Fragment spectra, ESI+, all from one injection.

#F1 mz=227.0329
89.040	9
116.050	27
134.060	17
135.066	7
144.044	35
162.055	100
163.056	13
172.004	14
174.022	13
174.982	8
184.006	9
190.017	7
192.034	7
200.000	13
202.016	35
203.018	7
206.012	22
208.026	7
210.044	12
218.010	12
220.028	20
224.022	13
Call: Fragments with one fitting formula: 89.040 C7H5+. Retention time: 1.6 min.

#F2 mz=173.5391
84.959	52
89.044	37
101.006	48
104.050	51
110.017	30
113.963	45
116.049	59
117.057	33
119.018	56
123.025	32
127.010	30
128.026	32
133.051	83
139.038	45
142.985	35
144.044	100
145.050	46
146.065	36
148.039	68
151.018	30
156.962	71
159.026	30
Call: No confident match or formula. Retention time: 1.8 min.

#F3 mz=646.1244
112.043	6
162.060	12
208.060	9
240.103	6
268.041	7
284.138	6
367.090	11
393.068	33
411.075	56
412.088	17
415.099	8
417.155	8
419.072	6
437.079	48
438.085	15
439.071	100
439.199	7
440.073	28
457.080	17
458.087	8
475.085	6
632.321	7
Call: Ion formula probably C26H25N9NaO6S2+. Estimated probability 0.52. Retention time: 1.6 min.

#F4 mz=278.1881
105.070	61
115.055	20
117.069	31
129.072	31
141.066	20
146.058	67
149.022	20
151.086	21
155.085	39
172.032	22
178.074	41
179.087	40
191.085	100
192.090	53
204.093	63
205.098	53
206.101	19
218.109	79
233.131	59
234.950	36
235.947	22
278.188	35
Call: Neutral losses: C2H7N to 233.131. Peaks explained: 233.131 C18H17+, 191.085 C15H11+, 105.070 C8H9+. Ion formula probably C20H24N+. Some main peaks are unassigned, so the spectrum may be mixed. Retention time: 1.7 min.

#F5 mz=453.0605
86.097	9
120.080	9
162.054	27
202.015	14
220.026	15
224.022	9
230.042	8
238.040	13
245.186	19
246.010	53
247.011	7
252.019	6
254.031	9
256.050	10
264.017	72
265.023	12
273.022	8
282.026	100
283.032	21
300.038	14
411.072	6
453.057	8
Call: Fragments with one fitting formula: 86.097 C5H12N+. Candidate ion formulas, none certain: C18H17N2O10S+ 0.28. Retention time: 1.6 min.

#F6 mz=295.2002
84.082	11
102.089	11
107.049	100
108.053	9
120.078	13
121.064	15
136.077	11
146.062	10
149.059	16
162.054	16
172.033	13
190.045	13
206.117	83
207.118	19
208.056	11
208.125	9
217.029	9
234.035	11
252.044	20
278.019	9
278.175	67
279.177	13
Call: Neutral losses: NH3 to 278.175. Fragment formulas: 278.175 C16H24NO3+, 206.117 C12H16NO2+, 162.054 C9H8NO2+, 149.059 C9H9O2+, 121.064 C8H9O+, 107.049 C7H7O+. Ion formula probably C16H27N2O3+. Estimated probability 0.55. Retention time: 1.7 min.

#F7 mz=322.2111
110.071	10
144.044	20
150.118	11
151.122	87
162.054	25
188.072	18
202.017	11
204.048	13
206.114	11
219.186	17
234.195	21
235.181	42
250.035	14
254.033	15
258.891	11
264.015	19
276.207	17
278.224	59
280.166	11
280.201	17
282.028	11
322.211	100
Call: Neutral losses: C2H2O to 280.201, C3H6 to 280.166, CH2O2 to 276.207. C17H28N3O3+; most likely C17H27N3O3 as [M+H]+. No structure assigned. A better scan would help confirm this. Estimated probability 0.72. Retention time: 1.7 min.

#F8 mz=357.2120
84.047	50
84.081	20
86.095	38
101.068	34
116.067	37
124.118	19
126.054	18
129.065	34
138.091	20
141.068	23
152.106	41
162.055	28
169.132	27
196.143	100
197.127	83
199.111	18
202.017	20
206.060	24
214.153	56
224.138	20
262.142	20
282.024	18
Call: Ion formula probably C16H29N4O5+. A better scan would help confirm this. Retention time: 1.8 min.

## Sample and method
Source: Mus musculus
MS platform: maXis
Study design: Fecal metabolomics of young male mice given human milk oligosaccharides or related oligosaccharides (2FL, 3SL, 6SL, GOS, pooled HMO) in drinking water. Feces were sampled before, during and after treatment to follow the metabolic effect over time.
Sample metadata: treatment: 2FL in drinking water; time: day of treatment: d5; material: feces; treatment stage: Treatment; method: C18 reverse phase, positive ESI LC-MS/MS
